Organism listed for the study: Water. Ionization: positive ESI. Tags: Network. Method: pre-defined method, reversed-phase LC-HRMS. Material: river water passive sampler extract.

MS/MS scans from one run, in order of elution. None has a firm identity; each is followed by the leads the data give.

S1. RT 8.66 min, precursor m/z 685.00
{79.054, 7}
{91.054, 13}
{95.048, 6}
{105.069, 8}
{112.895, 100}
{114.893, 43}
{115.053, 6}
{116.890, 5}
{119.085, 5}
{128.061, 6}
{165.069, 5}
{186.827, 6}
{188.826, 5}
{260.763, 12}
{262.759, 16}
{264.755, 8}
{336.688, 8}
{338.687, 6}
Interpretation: Likely inorganic or metal-containing ion. (p = 0.80)

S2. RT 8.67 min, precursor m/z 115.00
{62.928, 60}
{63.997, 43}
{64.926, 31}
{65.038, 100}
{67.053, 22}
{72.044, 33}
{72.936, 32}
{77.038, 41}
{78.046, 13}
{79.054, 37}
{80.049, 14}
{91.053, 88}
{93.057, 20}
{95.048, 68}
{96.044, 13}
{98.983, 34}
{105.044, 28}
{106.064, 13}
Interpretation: No confident match or formula.

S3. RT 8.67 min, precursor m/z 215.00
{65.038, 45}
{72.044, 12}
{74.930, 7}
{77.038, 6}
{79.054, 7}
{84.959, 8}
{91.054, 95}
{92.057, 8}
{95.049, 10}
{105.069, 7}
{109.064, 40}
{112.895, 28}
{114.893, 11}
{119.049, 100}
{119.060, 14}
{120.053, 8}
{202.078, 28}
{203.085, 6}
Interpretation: Small ions: 119.049 C8H7O+, 95.049 C6H7O+, 91.054 C7H7+, 65.038 C5H5+. Commonly read as 91.054 (benzyl or tropylium), though other structures fit.

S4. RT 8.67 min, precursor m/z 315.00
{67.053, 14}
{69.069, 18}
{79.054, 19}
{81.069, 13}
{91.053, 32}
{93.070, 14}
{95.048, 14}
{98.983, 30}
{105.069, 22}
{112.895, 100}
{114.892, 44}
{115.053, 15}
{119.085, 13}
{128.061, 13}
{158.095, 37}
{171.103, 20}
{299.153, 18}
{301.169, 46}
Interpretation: Likely inorganic or metal-containing ion. A better scan would help confirm this. (p = 0.78)

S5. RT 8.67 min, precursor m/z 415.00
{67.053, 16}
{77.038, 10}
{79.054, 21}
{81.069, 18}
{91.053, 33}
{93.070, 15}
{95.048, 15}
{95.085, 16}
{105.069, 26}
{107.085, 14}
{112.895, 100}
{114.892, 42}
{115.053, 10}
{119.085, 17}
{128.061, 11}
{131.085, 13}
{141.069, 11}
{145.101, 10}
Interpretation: Small ions: 131.085 C10H11+, 119.085 C9H11+, 93.070 C7H9+.

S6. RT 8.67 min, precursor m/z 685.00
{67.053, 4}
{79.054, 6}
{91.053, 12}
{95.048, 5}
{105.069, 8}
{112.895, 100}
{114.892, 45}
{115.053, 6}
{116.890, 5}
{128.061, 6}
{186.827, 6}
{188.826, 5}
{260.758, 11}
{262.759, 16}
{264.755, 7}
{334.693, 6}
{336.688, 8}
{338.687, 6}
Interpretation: Likely inorganic or metal-containing ion. (p = 0.80)

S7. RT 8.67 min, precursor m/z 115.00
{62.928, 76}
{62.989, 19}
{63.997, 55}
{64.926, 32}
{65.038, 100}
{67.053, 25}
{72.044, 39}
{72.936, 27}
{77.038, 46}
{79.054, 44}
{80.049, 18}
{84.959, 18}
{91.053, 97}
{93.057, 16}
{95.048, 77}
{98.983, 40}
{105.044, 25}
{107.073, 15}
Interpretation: No confident match or formula.

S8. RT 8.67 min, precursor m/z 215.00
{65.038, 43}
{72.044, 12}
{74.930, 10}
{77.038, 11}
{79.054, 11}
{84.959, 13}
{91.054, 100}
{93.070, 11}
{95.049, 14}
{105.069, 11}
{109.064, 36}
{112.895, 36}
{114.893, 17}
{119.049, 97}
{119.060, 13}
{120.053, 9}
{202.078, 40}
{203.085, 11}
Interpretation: Small ions: 119.049 C8H7O+, 95.049 C6H7O+, 91.054 C7H7+, 65.038 C5H5+. Commonly read as 91.054 (benzyl or tropylium), though other structures fit.
